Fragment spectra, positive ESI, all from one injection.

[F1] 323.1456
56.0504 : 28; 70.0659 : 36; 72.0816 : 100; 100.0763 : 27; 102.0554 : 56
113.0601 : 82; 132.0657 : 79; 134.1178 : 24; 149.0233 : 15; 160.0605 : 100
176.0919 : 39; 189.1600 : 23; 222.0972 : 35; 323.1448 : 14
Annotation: By mass alone: 134.1178 C6H16NO2+, 132.0657 C5H10NO3+, 113.0601 C6H9O2+, 102.0554 C4H8NO2+, 100.0763 C5H10NO+, 72.0816 C4H10N+, 70.0659 C4H8N+. Often a marker: 70.0659 (proline immonium); isomers are possible. RT 176 s.

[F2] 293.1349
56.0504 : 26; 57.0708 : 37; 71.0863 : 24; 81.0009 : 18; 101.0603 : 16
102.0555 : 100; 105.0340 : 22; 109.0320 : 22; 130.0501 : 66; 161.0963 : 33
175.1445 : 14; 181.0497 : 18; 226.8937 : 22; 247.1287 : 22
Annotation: By mass alone: 130.0501 C5H8NO3+, 102.0555 C4H8NO2+, 101.0603 C5H9O2+, 71.0863 C5H11+, 57.0708 C4H9+, 56.0504 C3H6N+. RT 179 s.

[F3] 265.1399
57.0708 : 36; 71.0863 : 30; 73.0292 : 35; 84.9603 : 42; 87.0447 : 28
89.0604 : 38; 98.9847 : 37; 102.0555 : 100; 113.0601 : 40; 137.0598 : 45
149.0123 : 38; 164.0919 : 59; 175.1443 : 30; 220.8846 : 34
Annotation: By mass alone: 113.0601 C6H9O2+, 102.0555 C4H8NO2+, 89.0604 C4H9O2+, 87.0447 C4H7O2+, 73.0292 C3H5O2+, 71.0863 C5H11+, 57.0708 C4H9+. Often a marker: 89.0604 (polyethylene glycol unit); isomers are possible. RT 162 s.

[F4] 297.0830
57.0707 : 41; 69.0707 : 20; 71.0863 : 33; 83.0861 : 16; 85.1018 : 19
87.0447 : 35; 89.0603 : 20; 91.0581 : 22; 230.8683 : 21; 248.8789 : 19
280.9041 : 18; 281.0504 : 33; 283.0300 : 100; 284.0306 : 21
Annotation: By mass alone: 89.0603 C4H9O2+, 87.0447 C4H7O2+, 85.1018 C6H13+, 83.0861 C6H11+, 71.0863 C5H11+, 69.0707 C5H9+, 57.0707 C4H9+. Often a marker: 89.0603 (polyethylene glycol unit); isomers are possible. RT 162 s.

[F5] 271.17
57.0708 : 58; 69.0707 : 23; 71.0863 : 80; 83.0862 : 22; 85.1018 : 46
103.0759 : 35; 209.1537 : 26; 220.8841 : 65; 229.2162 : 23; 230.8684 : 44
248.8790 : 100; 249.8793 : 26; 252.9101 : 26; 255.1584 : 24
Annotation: By mass alone: 85.1018 C6H13+, 83.0862 C6H11+, 71.0863 C5H11+, 69.0707 C5H9+, 57.0708 C4H9+. RT 168 s.

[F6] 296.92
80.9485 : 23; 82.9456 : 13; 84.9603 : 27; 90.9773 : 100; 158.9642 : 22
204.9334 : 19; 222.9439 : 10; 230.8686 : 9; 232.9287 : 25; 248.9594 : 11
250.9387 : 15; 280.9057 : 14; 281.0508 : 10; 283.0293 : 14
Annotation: Reads as inorganic or metal-containing ion. Confidence 0.65. RT 156 s.

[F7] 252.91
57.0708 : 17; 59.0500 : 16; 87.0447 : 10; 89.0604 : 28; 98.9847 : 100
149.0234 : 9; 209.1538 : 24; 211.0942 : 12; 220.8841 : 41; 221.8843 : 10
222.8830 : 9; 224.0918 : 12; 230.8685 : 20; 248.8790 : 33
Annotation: Unassigned. RT 167 s.

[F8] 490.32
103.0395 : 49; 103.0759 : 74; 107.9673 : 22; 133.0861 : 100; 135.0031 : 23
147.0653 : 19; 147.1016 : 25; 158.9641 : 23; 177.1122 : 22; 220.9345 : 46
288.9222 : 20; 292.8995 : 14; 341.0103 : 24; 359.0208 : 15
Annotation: By mass alone: 103.0759 C5H11O2+, 103.0395 C4H7O3+. RT 160 s.

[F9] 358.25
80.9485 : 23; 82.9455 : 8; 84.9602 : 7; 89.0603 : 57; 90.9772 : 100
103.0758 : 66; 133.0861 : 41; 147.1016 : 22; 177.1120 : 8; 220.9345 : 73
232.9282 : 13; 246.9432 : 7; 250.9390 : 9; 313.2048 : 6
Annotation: By mass alone: 103.0758 C5H11O2+, 89.0603 C4H9O2+. Often a marker: 89.0603 (polyethylene glycol unit); isomers are possible. RT 155 s.

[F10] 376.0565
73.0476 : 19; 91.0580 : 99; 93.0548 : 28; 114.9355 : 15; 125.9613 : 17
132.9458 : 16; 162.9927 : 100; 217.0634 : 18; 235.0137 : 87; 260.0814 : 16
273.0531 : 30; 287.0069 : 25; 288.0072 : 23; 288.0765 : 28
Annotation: By mass alone: 93.0548 C3H9O3+. RT 175 s.

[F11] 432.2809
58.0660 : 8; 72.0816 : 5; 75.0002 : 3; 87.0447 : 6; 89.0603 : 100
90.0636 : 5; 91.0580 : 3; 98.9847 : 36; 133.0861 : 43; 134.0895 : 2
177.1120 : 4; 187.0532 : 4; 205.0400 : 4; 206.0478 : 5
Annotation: By mass alone: 89.0603 C4H9O2+, 87.0447 C4H7O2+. Often a marker: 89.0603 (polyethylene glycol unit); isomers are possible. RT 174 s.

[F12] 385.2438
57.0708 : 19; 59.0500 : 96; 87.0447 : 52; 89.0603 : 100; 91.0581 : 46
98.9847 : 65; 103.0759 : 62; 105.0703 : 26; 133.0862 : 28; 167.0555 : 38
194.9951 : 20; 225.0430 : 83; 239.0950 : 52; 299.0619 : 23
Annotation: By mass alone: 105.0703 C8H9+, 103.0759 C5H11O2+, 89.0603 C4H9O2+, 87.0447 C4H7O2+, 59.0500 C3H7O+. Often a marker: 89.0603 (polyethylene glycol unit); isomers are possible. RT 178 s.

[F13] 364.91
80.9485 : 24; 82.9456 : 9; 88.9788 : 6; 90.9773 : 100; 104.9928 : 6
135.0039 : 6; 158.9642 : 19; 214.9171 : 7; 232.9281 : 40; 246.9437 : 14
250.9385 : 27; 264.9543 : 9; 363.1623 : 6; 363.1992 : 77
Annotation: Reads as inorganic or metal-containing ion. Confidence 0.80. RT 156 s.

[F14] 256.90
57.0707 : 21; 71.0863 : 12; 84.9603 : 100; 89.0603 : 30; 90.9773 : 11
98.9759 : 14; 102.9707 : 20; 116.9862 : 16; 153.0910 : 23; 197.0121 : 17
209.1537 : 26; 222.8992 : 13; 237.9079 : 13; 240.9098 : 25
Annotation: Not annotated. RT 156 s.

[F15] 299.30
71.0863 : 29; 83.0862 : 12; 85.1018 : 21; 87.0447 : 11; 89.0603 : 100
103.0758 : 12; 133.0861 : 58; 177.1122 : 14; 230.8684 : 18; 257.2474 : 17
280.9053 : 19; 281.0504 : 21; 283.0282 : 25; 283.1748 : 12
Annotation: By mass alone: 89.0603 C4H9O2+, 87.0447 C4H7O2+, 85.1018 C6H13+, 83.0862 C6H11+, 71.0863 C5H11+. Often a marker: 89.0603 (polyethylene glycol unit); isomers are possible. RT 170 s.

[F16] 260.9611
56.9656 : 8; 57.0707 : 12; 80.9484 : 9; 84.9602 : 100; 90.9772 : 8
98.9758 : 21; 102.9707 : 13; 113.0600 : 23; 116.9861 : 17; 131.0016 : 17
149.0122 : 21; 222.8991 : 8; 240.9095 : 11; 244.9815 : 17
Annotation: By mass alone: 57.0707 C4H9+. RT 154 s.

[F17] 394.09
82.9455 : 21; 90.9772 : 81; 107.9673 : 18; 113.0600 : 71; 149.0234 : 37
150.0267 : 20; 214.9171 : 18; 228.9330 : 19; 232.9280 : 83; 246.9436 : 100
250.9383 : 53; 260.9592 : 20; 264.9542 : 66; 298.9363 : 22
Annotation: By mass alone: 113.0600 C6H9O2+. RT 155 s.

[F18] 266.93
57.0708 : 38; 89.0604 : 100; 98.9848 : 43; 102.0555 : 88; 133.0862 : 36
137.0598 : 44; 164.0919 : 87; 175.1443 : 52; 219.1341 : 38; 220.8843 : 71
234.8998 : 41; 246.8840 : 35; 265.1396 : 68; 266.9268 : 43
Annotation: By mass alone: 57.0708 C4H9+. RT 169 s.

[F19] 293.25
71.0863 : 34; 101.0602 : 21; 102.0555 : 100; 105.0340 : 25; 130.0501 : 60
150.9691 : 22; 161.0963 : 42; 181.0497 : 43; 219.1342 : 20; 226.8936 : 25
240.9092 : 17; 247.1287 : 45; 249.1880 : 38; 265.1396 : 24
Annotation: By mass alone: 101.0602 C5H9O2+, 71.0863 C5H11+. RT 174 s.

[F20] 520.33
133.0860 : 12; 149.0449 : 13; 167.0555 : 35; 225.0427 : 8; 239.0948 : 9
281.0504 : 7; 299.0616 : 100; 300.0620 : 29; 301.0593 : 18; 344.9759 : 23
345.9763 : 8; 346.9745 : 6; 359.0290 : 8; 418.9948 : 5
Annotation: Reads as siloxane background ion. Confidence 0.95. RT 177 s.

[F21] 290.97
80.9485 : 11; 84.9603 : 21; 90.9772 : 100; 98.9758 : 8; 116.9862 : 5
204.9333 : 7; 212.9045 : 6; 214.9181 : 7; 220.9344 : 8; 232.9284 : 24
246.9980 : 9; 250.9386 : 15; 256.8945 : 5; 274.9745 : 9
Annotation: Reads as inorganic or metal-containing ion. Confidence 0.65. RT 154 s.

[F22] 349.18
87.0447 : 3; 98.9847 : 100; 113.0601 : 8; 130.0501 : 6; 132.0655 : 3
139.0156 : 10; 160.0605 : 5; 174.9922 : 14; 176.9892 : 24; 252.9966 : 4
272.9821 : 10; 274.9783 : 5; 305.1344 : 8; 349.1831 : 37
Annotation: By mass alone: 130.0501 C5H8NO3+, 113.0601 C6H9O2+. RT 181 s.

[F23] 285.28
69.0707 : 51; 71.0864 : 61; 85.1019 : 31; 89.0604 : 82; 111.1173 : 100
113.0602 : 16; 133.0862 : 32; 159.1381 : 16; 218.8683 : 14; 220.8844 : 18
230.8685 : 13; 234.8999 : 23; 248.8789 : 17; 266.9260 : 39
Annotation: By mass alone: 111.1173 C8H15+, 89.0604 C4H9O2+, 85.1019 C6H13+, 71.0864 C5H11+, 69.0707 C5H9+. Often a marker: 89.0604 (polyethylene glycol unit); isomers are possible. RT 169 s.

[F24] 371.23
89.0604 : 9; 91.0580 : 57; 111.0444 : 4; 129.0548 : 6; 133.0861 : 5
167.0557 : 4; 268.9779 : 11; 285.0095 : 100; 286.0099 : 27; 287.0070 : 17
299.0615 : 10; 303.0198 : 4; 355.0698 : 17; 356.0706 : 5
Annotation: Reads as siloxane background ion. Confidence 0.95. RT 171 s.

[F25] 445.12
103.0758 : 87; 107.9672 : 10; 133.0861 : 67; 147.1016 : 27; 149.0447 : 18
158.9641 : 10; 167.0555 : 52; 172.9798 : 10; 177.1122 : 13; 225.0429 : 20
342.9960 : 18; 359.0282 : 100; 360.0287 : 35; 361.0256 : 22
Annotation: Reads as metal adduct ion. Confidence 0.63. RT 158 s.

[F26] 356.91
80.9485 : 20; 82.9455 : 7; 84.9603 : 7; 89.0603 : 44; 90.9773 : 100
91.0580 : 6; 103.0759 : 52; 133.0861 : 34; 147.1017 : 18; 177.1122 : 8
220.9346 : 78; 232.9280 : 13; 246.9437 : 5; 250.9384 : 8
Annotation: By mass alone: 103.0759 C5H11O2+, 89.0603 C4H9O2+. Often a marker: 89.0603 (polyethylene glycol unit); isomers are possible. RT 155 s.

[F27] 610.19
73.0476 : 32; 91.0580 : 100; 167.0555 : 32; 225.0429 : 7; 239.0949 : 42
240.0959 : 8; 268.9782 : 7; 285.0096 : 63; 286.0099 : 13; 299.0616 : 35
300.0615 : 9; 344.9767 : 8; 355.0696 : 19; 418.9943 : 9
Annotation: Reads as siloxane background ion. Confidence 0.95. RT 180 s.

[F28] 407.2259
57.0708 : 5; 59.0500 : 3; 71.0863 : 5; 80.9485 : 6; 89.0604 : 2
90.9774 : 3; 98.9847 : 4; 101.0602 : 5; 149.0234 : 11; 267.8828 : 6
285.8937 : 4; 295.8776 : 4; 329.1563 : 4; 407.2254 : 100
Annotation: By mass alone: 101.0602 C5H9O2+, 89.0604 C4H9O2+, 71.0863 C5H11+, 59.0500 C3H7O+, 57.0708 C4H9+. Often a marker: 89.0604 (polyethylene glycol unit); isomers are possible. RT 164 s.

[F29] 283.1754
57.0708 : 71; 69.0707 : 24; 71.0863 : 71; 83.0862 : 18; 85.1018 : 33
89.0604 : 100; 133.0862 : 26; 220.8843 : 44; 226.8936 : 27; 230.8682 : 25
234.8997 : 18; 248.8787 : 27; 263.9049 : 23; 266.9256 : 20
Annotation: By mass alone: 89.0604 C4H9O2+, 85.1018 C6H13+, 83.0862 C6H11+, 71.0863 C5H11+, 69.0707 C5H9+, 57.0708 C4H9+. Often a marker: 89.0604 (polyethylene glycol unit); isomers are possible. RT 178 s.

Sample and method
Organism: Theonella swinhoei
Mass spectrometer: Q Exactive
Preparation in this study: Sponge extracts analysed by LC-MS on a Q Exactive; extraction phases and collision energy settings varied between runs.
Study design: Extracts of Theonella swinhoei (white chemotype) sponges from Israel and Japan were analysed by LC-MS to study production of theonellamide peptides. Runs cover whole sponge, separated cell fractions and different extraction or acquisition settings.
Title: Theonella swinhoei (white chemotype)
